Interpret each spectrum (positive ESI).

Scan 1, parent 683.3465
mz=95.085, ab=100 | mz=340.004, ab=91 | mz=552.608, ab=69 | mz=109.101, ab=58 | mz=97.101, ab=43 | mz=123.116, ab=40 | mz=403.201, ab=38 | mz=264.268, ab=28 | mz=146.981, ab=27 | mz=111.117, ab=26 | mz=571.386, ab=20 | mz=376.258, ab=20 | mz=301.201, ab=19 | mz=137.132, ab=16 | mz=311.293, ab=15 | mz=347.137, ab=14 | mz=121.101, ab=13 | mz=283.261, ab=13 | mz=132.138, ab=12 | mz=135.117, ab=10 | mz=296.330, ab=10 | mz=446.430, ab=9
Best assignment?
Low-mass fragments fit 137.132 C10H17+, 135.117 C10H15+, 132.138 C7H18NO+, 123.116 C9H15+, 121.101 C9H13+, 111.117 C8H15+, 109.101 C8H13+, 97.101 C7H13+, 95.085 C7H11+. Formula: undetermined. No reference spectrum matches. Retention time: 57.8 min.

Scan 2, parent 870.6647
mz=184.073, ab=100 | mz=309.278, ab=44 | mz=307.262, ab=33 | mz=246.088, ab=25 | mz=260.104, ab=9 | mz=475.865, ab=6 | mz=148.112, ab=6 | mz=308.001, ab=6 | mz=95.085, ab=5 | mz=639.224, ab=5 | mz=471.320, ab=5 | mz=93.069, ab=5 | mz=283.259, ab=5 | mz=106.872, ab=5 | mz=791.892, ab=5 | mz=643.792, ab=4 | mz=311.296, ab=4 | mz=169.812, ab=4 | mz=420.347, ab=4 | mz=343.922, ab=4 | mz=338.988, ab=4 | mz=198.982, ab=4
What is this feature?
Low-mass fragments fit 148.112 C10H14N+, 95.085 C7H11+. Formula: undetermined. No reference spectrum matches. Retention time: 57.8 min.

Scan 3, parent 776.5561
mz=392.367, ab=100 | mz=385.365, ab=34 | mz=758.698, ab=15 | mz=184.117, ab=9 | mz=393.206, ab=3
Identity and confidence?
Ion formula C45H79NO7P+; adduct and structure open. This scan alone may not settle the call. Retention time: 58.1 min.

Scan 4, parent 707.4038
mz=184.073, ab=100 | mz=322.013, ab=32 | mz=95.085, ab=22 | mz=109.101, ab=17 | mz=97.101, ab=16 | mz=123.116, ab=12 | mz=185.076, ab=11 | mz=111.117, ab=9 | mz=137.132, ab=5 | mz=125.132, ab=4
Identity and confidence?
Low-mass fragments fit 137.132 C10H17+, 123.116 C9H15+, 111.117 C8H15+, 109.101 C8H13+, 97.101 C7H13+, 95.085 C7H11+. Formula: undetermined. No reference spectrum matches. Retention time: 58.1 min.

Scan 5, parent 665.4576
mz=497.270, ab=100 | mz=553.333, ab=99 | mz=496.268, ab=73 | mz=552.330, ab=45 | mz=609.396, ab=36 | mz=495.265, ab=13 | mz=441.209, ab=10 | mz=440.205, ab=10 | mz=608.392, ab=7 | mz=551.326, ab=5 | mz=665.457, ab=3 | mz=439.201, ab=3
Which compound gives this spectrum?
Ion formula C42H64O4P+; adduct and structure open. What was isolated is the M+2 isotope of that ion. Retention time: 58.1 min.

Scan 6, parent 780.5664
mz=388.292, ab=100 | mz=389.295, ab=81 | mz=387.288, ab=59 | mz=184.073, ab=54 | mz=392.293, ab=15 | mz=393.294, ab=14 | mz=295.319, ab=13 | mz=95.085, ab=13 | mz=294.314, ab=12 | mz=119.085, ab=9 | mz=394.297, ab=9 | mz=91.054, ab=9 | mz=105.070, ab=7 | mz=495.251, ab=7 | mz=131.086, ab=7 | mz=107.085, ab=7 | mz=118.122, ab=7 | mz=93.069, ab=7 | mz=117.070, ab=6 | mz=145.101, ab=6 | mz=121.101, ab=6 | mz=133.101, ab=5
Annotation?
Low-mass fragments fit 145.101 C11H13+, 133.101 C10H13+, 131.086 C10H11+, 121.101 C9H13+, 119.085 C9H11+, 118.122 C6H16NO+, 117.070 C9H9+, 107.085 C8H11+, 105.070 C8H9+, 95.085 C7H11+, 93.069 C7H9+, 91.054 C7H7+. Formula: undetermined. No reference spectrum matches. Retention time: 58.2 min.

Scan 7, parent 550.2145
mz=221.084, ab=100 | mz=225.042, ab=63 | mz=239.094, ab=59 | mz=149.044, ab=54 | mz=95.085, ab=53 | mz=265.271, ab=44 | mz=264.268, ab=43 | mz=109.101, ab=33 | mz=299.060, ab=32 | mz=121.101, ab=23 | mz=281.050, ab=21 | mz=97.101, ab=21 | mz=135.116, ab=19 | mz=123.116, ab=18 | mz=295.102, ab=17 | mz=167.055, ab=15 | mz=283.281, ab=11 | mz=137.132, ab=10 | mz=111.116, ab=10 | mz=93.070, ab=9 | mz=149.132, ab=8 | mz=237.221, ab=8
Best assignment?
Low-mass fragments fit 149.132 C11H17+, 137.132 C10H17+, 135.116 C10H15+, 123.116 C9H15+, 121.101 C9H13+, 111.116 C8H15+, 109.101 C8H13+, 97.101 C7H13+, 95.085 C7H11+, 93.070 C7H9+. Formula: undetermined. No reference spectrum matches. Retention time: 58.3 min.

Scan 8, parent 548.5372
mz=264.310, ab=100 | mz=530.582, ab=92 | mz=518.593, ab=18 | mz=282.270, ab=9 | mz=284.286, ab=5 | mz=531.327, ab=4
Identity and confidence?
Ion formula C36H70NO2+; adduct and structure open. This scan alone may not settle the call. Much of the strong signal is not assigned to this ion. Retention time: 58.4 min.

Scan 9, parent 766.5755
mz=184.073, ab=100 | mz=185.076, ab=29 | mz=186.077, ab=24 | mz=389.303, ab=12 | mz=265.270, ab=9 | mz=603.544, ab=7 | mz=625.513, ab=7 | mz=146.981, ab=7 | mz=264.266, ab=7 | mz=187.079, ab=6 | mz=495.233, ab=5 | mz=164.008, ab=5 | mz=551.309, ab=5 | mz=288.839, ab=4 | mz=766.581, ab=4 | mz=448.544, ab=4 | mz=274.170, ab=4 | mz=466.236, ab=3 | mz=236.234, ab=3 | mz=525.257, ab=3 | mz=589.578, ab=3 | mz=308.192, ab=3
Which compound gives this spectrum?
Tentative composition C44H81NO7P+. Confidence 0.51. Retention time: 58.4 min.
Peaks: 184.073 C5H15NO4P+; 389.303 C25H41O3+; 603.544 C36H76O4P+ loss of C8H5NO3; 625.513 C34H74O7P+ loss of C10H7N; 766.581 precursor

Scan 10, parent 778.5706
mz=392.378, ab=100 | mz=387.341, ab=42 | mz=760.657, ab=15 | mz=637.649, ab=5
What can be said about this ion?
Ion formula C45H81NO7P+; adduct and structure open. This scan alone may not settle the call. Much of the strong signal is not assigned to this ion. Retention time: 58.5 min.

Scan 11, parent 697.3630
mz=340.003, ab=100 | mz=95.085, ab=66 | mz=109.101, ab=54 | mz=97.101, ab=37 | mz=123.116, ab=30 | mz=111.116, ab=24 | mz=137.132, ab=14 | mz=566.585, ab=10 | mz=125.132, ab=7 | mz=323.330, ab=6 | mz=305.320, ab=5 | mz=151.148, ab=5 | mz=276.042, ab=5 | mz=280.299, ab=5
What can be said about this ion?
Low-mass fragments fit 151.148 C11H19+, 137.132 C10H17+, 125.132 C9H17+, 123.116 C9H15+, 111.116 C8H15+, 109.101 C8H13+, 97.101 C7H13+, 95.085 C7H11+. Formula: undetermined. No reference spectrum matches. Retention time: 58.8 min.

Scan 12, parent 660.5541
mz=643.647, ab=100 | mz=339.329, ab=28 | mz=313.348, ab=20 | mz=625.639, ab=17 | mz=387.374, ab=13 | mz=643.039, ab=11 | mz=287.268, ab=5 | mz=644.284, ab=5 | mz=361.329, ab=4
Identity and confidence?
Tentative composition C41H74NO5+. Much of the strong signal is not assigned to this ion. Retention time: 58.9 min.

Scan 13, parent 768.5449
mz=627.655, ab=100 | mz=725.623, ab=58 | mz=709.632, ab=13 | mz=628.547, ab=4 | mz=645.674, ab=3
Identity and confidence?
Tentative composition C41H80NNaO8P+. This scan alone may not settle the call. Much of the strong signal is not assigned to this ion. Retention time: 59.1 min.

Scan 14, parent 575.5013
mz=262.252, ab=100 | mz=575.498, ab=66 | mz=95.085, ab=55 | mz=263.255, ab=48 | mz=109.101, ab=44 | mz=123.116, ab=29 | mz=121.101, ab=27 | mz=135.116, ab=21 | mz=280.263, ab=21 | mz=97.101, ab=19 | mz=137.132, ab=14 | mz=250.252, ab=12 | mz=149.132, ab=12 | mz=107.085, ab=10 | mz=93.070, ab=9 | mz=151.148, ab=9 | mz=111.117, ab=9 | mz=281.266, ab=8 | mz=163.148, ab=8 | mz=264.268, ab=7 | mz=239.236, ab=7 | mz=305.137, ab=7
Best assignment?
Low-mass fragments fit 163.148 C12H19+, 151.148 C11H19+, 149.132 C11H17+, 137.132 C10H17+, 135.116 C10H15+, 123.116 C9H15+, 121.101 C9H13+, 111.117 C8H15+, 109.101 C8H13+, 107.085 C8H11+, 97.101 C7H13+, 95.085 C7H11+, 93.070 C7H9+. Formula: undetermined. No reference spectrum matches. Retention time: 59.2 min.

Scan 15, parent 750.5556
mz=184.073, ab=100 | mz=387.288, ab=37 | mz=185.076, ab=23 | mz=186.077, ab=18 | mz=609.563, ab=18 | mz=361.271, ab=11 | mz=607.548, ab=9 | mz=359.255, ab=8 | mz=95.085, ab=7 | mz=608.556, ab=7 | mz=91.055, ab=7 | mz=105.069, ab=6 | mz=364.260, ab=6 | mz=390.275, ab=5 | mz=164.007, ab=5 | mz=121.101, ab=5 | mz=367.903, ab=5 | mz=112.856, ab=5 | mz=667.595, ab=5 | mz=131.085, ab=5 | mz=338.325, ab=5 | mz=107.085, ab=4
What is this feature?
Low-mass fragments fit 121.101 C9H13+, 105.069 C8H9+, 95.085 C7H11+, 91.055 C7H7+. Formula: undetermined. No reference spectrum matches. Retention time: 59.2 min.

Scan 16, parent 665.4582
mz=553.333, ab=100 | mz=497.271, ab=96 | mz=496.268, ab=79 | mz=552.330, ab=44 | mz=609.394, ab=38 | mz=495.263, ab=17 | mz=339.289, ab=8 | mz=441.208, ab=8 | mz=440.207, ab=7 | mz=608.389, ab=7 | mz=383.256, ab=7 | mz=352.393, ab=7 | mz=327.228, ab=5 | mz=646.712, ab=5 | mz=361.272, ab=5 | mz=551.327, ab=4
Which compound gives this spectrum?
Tentative composition C42H64O4P+. What was isolated is the M+2 isotope of that ion. Retention time: 59.2 min.

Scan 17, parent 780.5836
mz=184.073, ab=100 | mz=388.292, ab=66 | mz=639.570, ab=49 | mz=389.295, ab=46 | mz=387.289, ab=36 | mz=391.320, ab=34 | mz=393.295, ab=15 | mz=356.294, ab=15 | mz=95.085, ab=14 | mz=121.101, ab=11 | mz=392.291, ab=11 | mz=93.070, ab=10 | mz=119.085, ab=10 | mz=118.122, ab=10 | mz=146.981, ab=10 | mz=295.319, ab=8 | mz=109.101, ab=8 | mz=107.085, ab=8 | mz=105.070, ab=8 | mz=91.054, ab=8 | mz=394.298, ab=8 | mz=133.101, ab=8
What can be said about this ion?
Low-mass fragments fit 133.101 C10H13+, 121.101 C9H13+, 119.085 C9H11+, 118.122 C6H16NO+, 109.101 C8H13+, 107.085 C8H11+, 105.070 C8H9+, 95.085 C7H11+, 93.070 C7H9+, 91.054 C7H7+. Formula: undetermined. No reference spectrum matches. Retention time: 59.2 min.

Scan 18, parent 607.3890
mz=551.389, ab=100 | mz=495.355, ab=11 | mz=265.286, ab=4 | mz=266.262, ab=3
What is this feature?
Tentative composition C38H56O4P+. This scan alone may not settle the call. Much of the strong signal is not assigned to this ion. Retention time: 59.3 min.

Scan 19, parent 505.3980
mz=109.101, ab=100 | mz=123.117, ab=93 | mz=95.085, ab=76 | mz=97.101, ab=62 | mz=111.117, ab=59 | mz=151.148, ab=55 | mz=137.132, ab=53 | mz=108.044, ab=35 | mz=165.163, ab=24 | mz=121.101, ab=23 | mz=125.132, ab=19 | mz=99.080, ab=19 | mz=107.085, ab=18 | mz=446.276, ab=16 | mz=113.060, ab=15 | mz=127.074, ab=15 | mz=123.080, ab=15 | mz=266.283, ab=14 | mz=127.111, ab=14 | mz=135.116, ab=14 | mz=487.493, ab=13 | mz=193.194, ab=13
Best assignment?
Ranked ion formulas (unconfirmed): C30H53N2O4+, score 0.73. Top candidate: [M+H]+ of C30H52N2O4. Under C30H53N2O4+: fragment formulas: 266.283 C18H36N+, 193.194 C14H25+, 165.163 C12H21+, 151.148 C11H19+, 137.132 C10H17+, 135.116 C10H15+, 127.111 C8H15O+, 127.074 C7H11O2+, 125.132 C9H17+, 123.117 C9H15+, 123.080 C8H11O+, 121.101 C9H13+, 113.060 C6H9O2+, 111.117 C8H15+, 109.101 C8H13+, 108.044 C6H6NO+, 107.085 C8H11+, 99.080 C6H11O+, 97.101 C7H13+, 95.085 C7H11+. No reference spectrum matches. Retention time: 59.4 min.

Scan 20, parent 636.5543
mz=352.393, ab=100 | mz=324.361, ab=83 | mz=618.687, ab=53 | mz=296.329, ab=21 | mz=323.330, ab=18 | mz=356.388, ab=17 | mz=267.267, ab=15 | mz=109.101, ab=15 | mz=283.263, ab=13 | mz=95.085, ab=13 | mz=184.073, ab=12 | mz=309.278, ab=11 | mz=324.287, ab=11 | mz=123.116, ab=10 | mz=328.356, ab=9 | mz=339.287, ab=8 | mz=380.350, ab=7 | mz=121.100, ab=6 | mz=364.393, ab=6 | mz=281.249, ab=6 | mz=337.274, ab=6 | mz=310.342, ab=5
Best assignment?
Tentative composition C39H74NO5+. Confidence 0.54. Retention time: 59.4 min.
Peaks: 95.085 C7H11+; 109.101 C8H13+; 121.100 C9H13+; 123.116 C9H15+; 184.073 C9H12O4+•; 267.267 C18H35O+; 283.263 C18H35O2+; 296.329 C20H42N+; 309.278 C20H37O2+; 323.330 C22H43O+; 324.287 C20H38NO2+; 324.361 C22H46N+; 328.356 C21H46NO+; 337.274 C21H37O3+; 339.287 C21H39O3+; 352.393 C24H50N+; 356.388 C23H50NO+; 364.393 C25H50N+; 380.350 C24H46NO2+

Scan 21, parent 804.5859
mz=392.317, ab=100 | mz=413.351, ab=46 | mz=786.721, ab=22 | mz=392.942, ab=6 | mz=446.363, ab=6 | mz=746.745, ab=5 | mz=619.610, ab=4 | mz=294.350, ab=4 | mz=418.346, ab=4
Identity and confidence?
Ion formula C47H83NO7P+; adduct and structure open. Class: Glycerophospholipids. This scan alone may not settle the call. Confidence 0.96. Retention time: 59.4 min.
Peaks: 392.317 C24H42NO3+; 446.363 C28H48NO3+

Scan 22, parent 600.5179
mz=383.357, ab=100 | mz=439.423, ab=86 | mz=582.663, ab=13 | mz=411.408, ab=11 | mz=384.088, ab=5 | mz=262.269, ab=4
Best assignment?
Ion formula C35H70NO6+; adduct and structure open. This scan alone may not settle the call. Retention time: 59.5 min.

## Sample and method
Organism: Homo sapiens
Instrument: LTQ Orbitrap Velos
Material: primary lung fibroblasts
Time: 24 h
Treatment: mock infection (control)
Method: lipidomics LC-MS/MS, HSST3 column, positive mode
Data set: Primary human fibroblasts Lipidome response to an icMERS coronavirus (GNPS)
